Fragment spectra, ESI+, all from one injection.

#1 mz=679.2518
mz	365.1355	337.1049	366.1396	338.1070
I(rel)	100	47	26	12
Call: Formula candidates: C40H39O10+ (97% of fragment height). It comes off at 5 s.

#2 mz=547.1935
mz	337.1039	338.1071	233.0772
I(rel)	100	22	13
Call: Formula candidates: C26H31N2O11+ (100% of fragment height). It comes off at 6 s.

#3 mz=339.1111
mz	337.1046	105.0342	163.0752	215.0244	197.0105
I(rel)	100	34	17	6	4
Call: [M+Na]+ of C18H18O5; best candidate, uncertain: Diethylene glycol dibenzoate, O=C(OCCOCCOC(=O)c1ccccc1)c1ccccc1. What was isolated is the M+2 isotope of that ion. It comes off at 12 s.

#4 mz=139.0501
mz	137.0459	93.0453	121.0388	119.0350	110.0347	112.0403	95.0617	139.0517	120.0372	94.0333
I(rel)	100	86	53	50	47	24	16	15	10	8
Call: Likely Urocanic acid, O=C(O)C=Cc1cnc[nH]1 (C6H6N2O2, [M+H]+). It comes off at 21 s.

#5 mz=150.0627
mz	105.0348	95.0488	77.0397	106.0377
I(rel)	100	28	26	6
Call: Composition C9H9O2+; not identified further. What was isolated is the M+1 isotope of that ion. It comes off at 35 s.

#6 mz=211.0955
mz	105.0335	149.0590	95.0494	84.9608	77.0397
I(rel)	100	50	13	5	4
annotation	C7H5O+ benzoyl	C9H9O2+ (*CCOC(=O)c1ccccc1)	C6H7O+ (loss of C5H8O3)	-	C6H5+ phenyl
Call: Likely 2-(2-Hydroxyethoxy)ethyl benzoate, O=C(OCCOCCO)c1ccccc1 (C11H14O4, [M+H]+). Likely class: Benzene and substituted derivatives. It comes off at 35 s.
Candidates for C11H14O4 [M+H]+, with the chance of each: 2-(2-Hydroxyethoxy)ethyl benzoate, O=C(OCCOCCO)c1ccccc1: 0.75; none of these: 0.25

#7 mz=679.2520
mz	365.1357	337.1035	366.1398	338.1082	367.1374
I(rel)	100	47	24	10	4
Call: Formula candidates: C40H39O10+ (100% of fragment height). It comes off at 39 s.

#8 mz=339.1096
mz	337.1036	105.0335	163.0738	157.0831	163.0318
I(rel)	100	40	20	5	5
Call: [M+Na]+ of C18H18O5; best candidate, uncertain: Diethylene glycol dibenzoate, O=C(OCCOCCOC(=O)c1ccccc1)c1ccccc1. What was isolated is the M+2 isotope of that ion. It comes off at 46 s.

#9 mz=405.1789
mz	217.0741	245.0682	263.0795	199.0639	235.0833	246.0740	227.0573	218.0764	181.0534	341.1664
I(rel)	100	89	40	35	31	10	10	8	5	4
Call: Formula candidates: C19H25N4O6+ (97% of fragment height). It comes off at 59 s.

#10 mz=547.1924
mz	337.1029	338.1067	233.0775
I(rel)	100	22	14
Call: Formula candidates: C26H31N2O11+ (100% of fragment height). It comes off at 69 s.

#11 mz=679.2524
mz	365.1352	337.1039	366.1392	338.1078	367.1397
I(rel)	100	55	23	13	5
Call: Formula candidates: C40H39O10+ (100% of fragment height). It comes off at 72 s.

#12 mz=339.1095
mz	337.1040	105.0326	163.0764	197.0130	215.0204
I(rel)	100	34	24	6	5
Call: [M+Na]+ of C18H18O5; best candidate, uncertain: Diethylene glycol dibenzoate, O=C(OCCOCCOC(=O)c1ccccc1)c1ccccc1. What was isolated is the M+2 isotope of that ion. It comes off at 78 s.

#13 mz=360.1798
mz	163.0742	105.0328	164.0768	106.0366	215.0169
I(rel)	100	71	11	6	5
annotation	C10H11O2+ (loss of C10H15NO3)	C7H5O+	-	-	-
Call: [M+NH4]+ of C20H22O5; best candidate, uncertain: Di(propylene glycol) dibenzoate, CC(COCC(C)OC(=O)c1ccccc1)OC(=O)c1ccccc1. Likely class: Benzene and substituted derivatives. It comes off at 96 s.
Candidates for C20H22O5 [M+NH4]+, with the chance of each: Di(propylene glycol) dibenzoate, CC(COCC(C)OC(=O)c1ccccc1)OC(=O)c1ccccc1: 0.63; 2-(2-benzoyloxypropoxy)propyl benzoate, CC(COC(=O)c1ccccc1)OCC(C)OC(=O)c1ccccc1: 0.14; 2-(1-benzoyloxypropan-2-yloxy)propyl benzoate, CC(COC(=O)c1ccccc1)OC(C)COC(=O)c1ccccc1: 0.06; 3-(3-benzoyloxypropoxy)propyl benzoate, O=C(OCCCOCCCOC(=O)c1ccccc1)c1ccccc1: 0.04; none of these: 0.13

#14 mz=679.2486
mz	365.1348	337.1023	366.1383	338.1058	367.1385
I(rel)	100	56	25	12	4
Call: Formula candidates: C29H43O18+ (100% of fragment height). It comes off at 105 s.

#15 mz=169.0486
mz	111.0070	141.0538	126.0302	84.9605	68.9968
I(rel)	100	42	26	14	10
annotation	C5H3O3+ (loss of C3H6O)	C7H9O3+ (loss of CO)	-	-	C3HO2+ (loss of C5H8O2)
Call: [M+H]+ of C8H8O4; best candidate, uncertain: 2,6-Dimethoxyquinone, COC1=CC(=O)C=C(OC)C1=O. Likely class: Organooxygen compounds. It comes off at 110 s.
Candidates for C8H8O4 [M+H]+, with the chance of each: 2,6-Dimethoxyquinone, COC1=CC(=O)C=C(OC)C1=O: 0.60; 2,5-Dimethoxy-1,4-benzoquinone, COC1=CC(=O)C(OC)=CC1=O: 0.14; 4,5-dimethoxycyclohexa-3,5-diene-1,2-dione, COC1=CC(=O)C(=O)C=C1OC: 0.05; 3,5-dimethoxycyclohexa-3,5-diene-1,2-dione, COC1=CC(=O)C(=O)C(OC)=C1: 0.04; none of these: 0.17

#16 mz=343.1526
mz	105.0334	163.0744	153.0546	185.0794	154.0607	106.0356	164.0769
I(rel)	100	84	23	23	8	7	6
annotation	C7H5O+	C10H11O2+ (loss of C10H12O3)	C8H9O3+ (loss of C12H14O2)	C9H13O4+ (loss of C11H10O)	-	-	-
Call: [M+H]+ of C20H22O5; best candidate, uncertain: Di(propylene glycol) dibenzoate, CC(COCC(C)OC(=O)c1ccccc1)OC(=O)c1ccccc1. Likely class: Benzene and substituted derivatives. It comes off at 133 s.
Candidates for C20H22O5 [M+H]+, with the chance of each: Di(propylene glycol) dibenzoate, CC(COCC(C)OC(=O)c1ccccc1)OC(=O)c1ccccc1: 0.58; 2-(2-benzoyloxypropoxy)propyl benzoate, CC(COC(=O)c1ccccc1)OCC(C)OC(=O)c1ccccc1: 0.11; 3-(3-benzoyloxypropoxy)propyl benzoate, O=C(OCCCOCCCOC(=O)c1ccccc1)c1ccccc1: 0.10; 2-(1-benzoyloxypropan-2-yloxy)propyl benzoate, CC(COC(=O)c1ccccc1)OC(C)COC(=O)c1ccccc1: 0.09; none of these: 0.12

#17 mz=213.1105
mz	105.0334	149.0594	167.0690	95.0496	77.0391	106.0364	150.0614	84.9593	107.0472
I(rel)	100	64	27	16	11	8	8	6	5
annotation	C7H5O+ (loss of C4H12O3)	C9H9O2+ (loss of C2H8O2)	C9H11O3+ (loss of C2H6O)	C6H7O+ (loss of C5H10O3)	C6H5+ (loss of C5H12O4)	-	-	-	-
Call: Ion C11H17O4+, likely [M+H]+ of C11H16O4; structure open. It comes off at 147 s.
Candidates for C11H16O4 [M+H]+, with the chance of each: 4-(3-hydroxypropyl)-2,6-dimethoxyphenol, COc1cc(CCCO)cc(OC)c1O: 0.11; 2-[2-hydroxyethoxy(phenyl)methoxy]ethanol, OCCOC(OCCO)c1ccccc1: 0.04; none of these: 0.85

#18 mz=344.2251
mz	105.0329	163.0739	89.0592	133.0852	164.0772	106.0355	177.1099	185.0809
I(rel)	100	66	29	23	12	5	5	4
annotation	C7H5O+	C10H11O2+ (loss of C4H23NO6)	C4H9O2+ (*CCOCCO)	C6H13O3+ (*CCOCCOCCO)	-	-	-	C9H13O4+ (loss of C5H21NO4)
Call: Likely heptaethylene glycol, OCCOCCOCCOCCOCCOCCOCCO (C14H30O8, [M+NH4]+). Likely class: Organooxygen compounds. It comes off at 156 s.
Candidates for C14H30O8 [M+NH4]+, with the chance of each: heptaethylene glycol, OCCOCCOCCOCCOCCOCCOCCO: 0.88; none of these: 0.12

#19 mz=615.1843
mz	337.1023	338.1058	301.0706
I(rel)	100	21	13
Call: Formula candidates: C34H31O11+ (100% of fragment height). It comes off at 158 s.

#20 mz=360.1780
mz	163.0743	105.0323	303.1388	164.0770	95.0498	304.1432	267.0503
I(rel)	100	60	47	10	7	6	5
annotation	C10H11O2+ (loss of C10H15NO3)	C7H5O+	-	-	C6H7O+	-	-
Call: [M+NH4]+ of C20H22O5; best candidate, uncertain: Di(propylene glycol) dibenzoate, CC(COCC(C)OC(=O)c1ccccc1)OC(=O)c1ccccc1. Likely class: Benzene and substituted derivatives. It comes off at 163 s.
Candidates for C20H22O5 [M+NH4]+, with the chance of each: Di(propylene glycol) dibenzoate, CC(COCC(C)OC(=O)c1ccccc1)OC(=O)c1ccccc1: 0.61; 2-(2-benzoyloxypropoxy)propyl benzoate, CC(COC(=O)c1ccccc1)OCC(C)OC(=O)c1ccccc1: 0.14; 2-(1-benzoyloxypropan-2-yloxy)propyl benzoate, CC(COC(=O)c1ccccc1)OC(C)COC(=O)c1ccccc1: 0.06; 3-(3-benzoyloxypropoxy)propyl benzoate, O=C(OCCCOCCCOC(=O)c1ccccc1)c1ccccc1: 0.04; none of these: 0.15

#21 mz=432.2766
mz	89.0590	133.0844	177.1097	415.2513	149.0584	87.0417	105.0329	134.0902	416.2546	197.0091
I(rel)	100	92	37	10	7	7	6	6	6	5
annotation	C4H9O2+ (*CCOCCO)	C6H13O3+ (*CCOCCOCCO)	-	C18H39O10+ (loss of NH3)	C9H9O2+	-	C7H5O+	-	C17H38NO10+ (loss of CH4)	-
Call: Likely Nonaethylene glycol, OCCOCCOCCOCCOCCOCCOCCOCCOCCO (C18H38O10, [M+NH4]+). Likely class: Organooxygen compounds. It comes off at 178 s.
Candidates for C18H38O10 [M+NH4]+, with the chance of each: Nonaethylene glycol, OCCOCCOCCOCCOCCOCCOCCOCCOCCO: 0.87; none of these: 0.13

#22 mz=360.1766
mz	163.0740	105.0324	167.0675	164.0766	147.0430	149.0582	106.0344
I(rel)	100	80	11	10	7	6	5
annotation	C10H11O2+ (loss of C10H15NO3)	C7H5O+	-	-	C9H7O2+	C9H9O2+	-
Call: [M+NH4]+ of C20H22O5; best candidate, uncertain: Di(propylene glycol) dibenzoate, CC(COCC(C)OC(=O)c1ccccc1)OC(=O)c1ccccc1. Likely class: Benzene and substituted derivatives. It comes off at 195 s.
Candidates for C20H22O5 [M+NH4]+, with the chance of each: Di(propylene glycol) dibenzoate, CC(COCC(C)OC(=O)c1ccccc1)OC(=O)c1ccccc1: 0.62; 2-(2-benzoyloxypropoxy)propyl benzoate, CC(COC(=O)c1ccccc1)OCC(C)OC(=O)c1ccccc1: 0.14; 2-(1-benzoyloxypropan-2-yloxy)propyl benzoate, CC(COC(=O)c1ccccc1)OC(C)COC(=O)c1ccccc1: 0.06; 3-(3-benzoyloxypropoxy)propyl benzoate, O=C(OCCCOCCCOC(=O)c1ccccc1)c1ccccc1: 0.04; none of these: 0.14

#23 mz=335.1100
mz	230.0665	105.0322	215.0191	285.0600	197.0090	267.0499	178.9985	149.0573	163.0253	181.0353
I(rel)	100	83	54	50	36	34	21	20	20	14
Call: Reads as metal adduct ion. It comes off at 223 s.

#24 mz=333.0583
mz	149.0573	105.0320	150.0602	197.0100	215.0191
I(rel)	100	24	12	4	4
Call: Formula candidates: C12H17N2O5S2+ (100% of fragment height). It comes off at 234 s.

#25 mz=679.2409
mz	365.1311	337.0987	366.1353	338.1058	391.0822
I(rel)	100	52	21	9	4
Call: Tentative composition C34H40NaO13+. Another ion of the same compound would help confirm this. It comes off at 254 s.

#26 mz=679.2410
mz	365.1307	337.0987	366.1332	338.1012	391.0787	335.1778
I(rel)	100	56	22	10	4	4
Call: Tentative composition C34H40NaO13+. Another ion of the same compound would help confirm this. It comes off at 255 s.

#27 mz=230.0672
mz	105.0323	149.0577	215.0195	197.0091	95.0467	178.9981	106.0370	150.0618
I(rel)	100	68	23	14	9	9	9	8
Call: Not annotated. It comes off at 256 s.

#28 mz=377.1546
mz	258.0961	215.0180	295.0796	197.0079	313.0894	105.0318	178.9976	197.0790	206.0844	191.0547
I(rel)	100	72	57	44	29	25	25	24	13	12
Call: Formula candidates: C15H25N2O9+ (90% of fragment height). It comes off at 278 s.

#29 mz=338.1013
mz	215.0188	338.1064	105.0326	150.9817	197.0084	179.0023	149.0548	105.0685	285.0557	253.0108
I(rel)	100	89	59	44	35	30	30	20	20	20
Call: Formula candidates: C11H20N3O7S+ (100% of fragment height). It comes off at 283 s.

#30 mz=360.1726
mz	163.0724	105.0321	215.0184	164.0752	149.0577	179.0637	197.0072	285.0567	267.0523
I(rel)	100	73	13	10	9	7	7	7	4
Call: Formula candidates: C19H26N3O2S+ (88% of fragment height). It comes off at 298 s.

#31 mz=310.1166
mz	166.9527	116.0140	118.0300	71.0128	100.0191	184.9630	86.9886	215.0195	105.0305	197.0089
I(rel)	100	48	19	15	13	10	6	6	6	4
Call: Formula candidates: C10H21N3O6P+ (83% of fragment height). Fragments with one fitting formula: 71.0128 C3H3O2+. It comes off at 302 s.

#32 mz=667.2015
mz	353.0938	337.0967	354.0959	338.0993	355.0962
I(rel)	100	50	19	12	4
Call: Formula candidates: C34H35O14+ (94% of fragment height); C27H39O19+ (97% of fragment height). It comes off at 311 s.

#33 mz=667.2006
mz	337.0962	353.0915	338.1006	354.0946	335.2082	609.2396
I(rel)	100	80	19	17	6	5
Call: Formula candidates: C29H35N2O16+ (90% of fragment height). It comes off at 315 s.

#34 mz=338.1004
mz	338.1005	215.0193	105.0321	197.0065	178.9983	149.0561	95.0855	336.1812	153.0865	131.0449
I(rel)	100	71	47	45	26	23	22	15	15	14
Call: Formula candidates: C14H16N3O7+ (92% of fragment height). It comes off at 315 s.

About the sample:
Sample origin: Homo sapiens
Acquired on: maXis
Preparation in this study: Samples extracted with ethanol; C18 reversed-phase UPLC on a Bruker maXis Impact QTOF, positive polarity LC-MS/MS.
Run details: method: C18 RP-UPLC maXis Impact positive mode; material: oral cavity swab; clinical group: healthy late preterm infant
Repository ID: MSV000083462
